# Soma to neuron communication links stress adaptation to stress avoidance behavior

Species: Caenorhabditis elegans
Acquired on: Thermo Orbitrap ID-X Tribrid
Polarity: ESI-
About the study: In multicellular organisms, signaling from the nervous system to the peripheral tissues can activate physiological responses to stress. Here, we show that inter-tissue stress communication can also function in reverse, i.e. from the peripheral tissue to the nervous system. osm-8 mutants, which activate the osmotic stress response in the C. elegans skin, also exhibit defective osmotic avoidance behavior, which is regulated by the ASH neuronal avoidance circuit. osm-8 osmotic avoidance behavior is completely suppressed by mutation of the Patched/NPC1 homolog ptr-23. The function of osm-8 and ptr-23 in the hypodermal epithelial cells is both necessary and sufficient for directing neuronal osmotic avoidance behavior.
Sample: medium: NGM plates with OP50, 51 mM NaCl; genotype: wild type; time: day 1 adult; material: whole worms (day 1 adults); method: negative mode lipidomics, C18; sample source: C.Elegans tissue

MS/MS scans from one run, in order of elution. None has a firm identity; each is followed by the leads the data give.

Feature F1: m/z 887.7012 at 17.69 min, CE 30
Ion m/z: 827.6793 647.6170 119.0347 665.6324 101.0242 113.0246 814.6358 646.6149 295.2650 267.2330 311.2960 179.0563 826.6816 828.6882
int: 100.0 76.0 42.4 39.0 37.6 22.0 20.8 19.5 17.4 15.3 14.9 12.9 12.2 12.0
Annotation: The ion is C50H96NO11-. The selected precursor is its M+1 isotope peak.

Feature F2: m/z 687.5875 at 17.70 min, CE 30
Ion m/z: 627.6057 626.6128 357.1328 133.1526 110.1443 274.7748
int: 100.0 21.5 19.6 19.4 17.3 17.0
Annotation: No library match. Ranked ion formulas (unconfirmed): C39H79N2O7- (31% of fragment height). The spectrum may be mixed.

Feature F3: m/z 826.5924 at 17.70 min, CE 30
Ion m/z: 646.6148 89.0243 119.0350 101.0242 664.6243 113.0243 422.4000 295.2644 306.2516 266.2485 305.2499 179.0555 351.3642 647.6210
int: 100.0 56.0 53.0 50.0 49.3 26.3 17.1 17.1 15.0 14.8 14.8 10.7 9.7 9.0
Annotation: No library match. No formula scored well. The spectrum may be mixed.

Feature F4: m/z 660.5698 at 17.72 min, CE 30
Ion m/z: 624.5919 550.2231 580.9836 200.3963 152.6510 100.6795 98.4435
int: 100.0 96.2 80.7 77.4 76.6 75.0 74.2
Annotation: The ion is C39H79ClNO4-. Another ion of the same compound would help confirm this. Some main peaks are unassigned, so the spectrum may be mixed.

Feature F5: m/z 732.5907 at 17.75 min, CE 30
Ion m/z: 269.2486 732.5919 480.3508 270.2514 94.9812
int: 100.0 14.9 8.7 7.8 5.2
label: [C17H33O2-] [precursor] - - -
Annotation: Ion C41H83NO7P-, likely [M-H]- of C41H84NO7P; structure open. Estimated probability 0.86.

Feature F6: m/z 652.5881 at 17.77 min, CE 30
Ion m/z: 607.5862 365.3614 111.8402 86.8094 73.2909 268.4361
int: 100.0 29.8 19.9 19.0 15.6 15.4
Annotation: The ion is C40H78NO5-. Another ion of the same compound would help confirm this.

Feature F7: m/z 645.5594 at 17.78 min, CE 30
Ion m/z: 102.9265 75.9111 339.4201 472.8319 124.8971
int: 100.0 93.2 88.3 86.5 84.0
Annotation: Reads as inorganic or metal-containing ion. Estimated probability 0.65.

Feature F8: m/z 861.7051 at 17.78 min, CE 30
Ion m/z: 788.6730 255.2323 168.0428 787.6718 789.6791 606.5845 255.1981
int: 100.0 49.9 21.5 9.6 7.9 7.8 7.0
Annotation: The ion is C48H98N2O8P-.

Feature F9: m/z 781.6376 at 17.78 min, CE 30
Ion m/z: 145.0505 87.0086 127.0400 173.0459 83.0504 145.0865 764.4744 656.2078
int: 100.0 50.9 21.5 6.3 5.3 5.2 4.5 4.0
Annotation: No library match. No formula scored well.

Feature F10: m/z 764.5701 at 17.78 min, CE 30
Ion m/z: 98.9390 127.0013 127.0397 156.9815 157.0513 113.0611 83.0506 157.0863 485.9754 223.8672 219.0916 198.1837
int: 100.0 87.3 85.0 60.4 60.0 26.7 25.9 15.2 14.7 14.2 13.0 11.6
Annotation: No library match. No formula scored well.

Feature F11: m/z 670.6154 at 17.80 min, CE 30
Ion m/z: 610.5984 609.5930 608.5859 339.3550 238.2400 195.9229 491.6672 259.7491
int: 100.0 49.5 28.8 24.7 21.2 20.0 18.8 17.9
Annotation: Reads as inorganic or metal-containing ion. Estimated probability 0.80. The spectrum may be mixed.

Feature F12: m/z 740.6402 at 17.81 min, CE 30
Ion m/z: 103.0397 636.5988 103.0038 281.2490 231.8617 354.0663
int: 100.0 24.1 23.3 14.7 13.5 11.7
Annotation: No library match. Ranked ion formulas (unconfirmed): C44H86NO7- (61% of fragment height). Top candidate: [M+CH3COO]- of C42H83NO5. If C44H86NO7-: fragment formulas: 281.2490 C18H33O2-, 103.0397 C4H7O3-, 103.0038 C3H3O4-.

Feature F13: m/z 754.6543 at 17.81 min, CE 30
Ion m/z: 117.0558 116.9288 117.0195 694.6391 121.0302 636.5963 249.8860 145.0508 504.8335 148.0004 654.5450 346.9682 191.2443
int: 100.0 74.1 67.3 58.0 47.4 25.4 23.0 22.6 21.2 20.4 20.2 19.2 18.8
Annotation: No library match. No formula scored well.

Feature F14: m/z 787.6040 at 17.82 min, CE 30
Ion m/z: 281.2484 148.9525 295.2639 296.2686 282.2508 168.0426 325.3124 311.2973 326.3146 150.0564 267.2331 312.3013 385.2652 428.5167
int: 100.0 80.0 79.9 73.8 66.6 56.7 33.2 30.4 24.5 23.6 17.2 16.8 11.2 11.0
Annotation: Lipid PE 39:1 (C44H86NO8P, [M-H]-); chains and positions are not fixed. The selected precursor is its M+1 isotope peak. Estimated probability 0.92.

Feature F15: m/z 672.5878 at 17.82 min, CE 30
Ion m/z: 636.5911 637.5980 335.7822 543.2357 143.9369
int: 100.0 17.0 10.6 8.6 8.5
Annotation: Reads as inorganic or metal-containing ion. Estimated probability 0.65. The spectrum may be mixed.

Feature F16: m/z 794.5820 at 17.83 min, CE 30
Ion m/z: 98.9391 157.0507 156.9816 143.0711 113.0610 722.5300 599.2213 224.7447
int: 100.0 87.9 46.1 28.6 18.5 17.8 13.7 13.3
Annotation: Best ion formula, uncertain: C43H86ClNO7P-. Another ion of the same compound would help confirm this.

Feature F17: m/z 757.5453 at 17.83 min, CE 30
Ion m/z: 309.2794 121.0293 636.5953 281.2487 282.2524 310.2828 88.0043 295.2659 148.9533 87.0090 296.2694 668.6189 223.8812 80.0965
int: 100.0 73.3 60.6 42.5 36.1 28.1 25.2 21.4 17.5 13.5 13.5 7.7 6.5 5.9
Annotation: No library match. No formula scored well. The spectrum may be mixed.

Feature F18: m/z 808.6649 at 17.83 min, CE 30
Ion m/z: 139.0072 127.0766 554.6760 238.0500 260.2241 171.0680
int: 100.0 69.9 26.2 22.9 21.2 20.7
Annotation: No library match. No formula scored well.

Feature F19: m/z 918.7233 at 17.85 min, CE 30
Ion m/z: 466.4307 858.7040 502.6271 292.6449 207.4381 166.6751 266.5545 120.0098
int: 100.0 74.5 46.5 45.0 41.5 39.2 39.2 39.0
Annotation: Best ion formula, uncertain: C51H100NO12-.

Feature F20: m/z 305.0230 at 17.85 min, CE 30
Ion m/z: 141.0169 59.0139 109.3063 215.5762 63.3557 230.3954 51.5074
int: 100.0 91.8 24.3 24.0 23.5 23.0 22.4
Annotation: Reads as salt cluster ion (C8H12O8Na3-). Estimated probability 0.97. The spectrum may be mixed.

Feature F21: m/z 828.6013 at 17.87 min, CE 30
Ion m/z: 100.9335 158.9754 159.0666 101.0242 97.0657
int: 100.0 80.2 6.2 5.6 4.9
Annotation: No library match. No formula scored well.

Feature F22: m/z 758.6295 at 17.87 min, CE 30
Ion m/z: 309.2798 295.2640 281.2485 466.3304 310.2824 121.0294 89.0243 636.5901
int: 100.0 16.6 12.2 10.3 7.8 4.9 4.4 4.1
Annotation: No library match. Ranked ion formulas (unconfirmed): C47H84NO6- (75% of fragment height). If C47H84NO6-: assigned ions: 309.2798 C20H37O2-, 295.2640 C19H35O2-, 281.2485 C18H33O2-, 121.0294 C7H5O2-, 89.0243 C3H5O3-. The spectrum may be mixed.

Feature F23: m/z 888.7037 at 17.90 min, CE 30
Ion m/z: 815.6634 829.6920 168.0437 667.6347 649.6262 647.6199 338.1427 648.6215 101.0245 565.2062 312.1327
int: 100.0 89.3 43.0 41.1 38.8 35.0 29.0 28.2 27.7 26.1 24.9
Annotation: Best ion formula, uncertain: C50H96NO11-. The selected precursor is its M+2 isotope peak.

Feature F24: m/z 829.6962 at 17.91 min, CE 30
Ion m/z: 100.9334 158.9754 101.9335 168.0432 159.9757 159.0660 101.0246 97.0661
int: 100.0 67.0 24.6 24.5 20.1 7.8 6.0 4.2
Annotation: Best ion formula, uncertain: C48H94NO9-. The selected precursor is its M+1 isotope peak. The spectrum may be mixed.

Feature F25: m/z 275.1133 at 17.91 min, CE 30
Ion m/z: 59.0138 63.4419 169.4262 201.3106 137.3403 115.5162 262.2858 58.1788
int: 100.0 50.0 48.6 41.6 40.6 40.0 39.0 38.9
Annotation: Best ion formula, uncertain: C12H19O7-. A better scan would help confirm this. Some main peaks are unassigned, so the spectrum may be mixed. The spectrum may be mixed.

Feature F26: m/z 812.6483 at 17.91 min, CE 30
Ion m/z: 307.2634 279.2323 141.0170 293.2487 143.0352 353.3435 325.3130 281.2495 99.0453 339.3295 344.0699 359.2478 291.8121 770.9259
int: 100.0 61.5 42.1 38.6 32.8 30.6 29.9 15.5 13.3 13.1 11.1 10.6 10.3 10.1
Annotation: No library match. No formula scored well.

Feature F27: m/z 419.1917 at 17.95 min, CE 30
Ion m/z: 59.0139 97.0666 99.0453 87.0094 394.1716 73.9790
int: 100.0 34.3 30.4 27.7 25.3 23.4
label: [C2H3O2-] [C6H9O-] [C5H7O2-] [C3H3O3-] - -
Annotation: Best ion formula, uncertain: C19H31O10-. Estimated probability 0.82. The spectrum may be mixed.

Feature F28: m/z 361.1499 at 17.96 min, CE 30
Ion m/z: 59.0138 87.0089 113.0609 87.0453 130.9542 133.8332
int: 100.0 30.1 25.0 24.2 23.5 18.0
label: [C2H3O2-] [C3H3O3-] [C6H9O2-] [C4H7O2-] - -
Annotation: Best ion formula, uncertain: C16H25O9-. Estimated probability 0.62. The spectrum may be mixed.

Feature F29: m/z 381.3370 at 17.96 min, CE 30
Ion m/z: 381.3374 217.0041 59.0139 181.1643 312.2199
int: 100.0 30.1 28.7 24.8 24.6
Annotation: Best ion formula, uncertain: C24H45O3-. A better scan would help confirm this. The spectrum may be mixed.
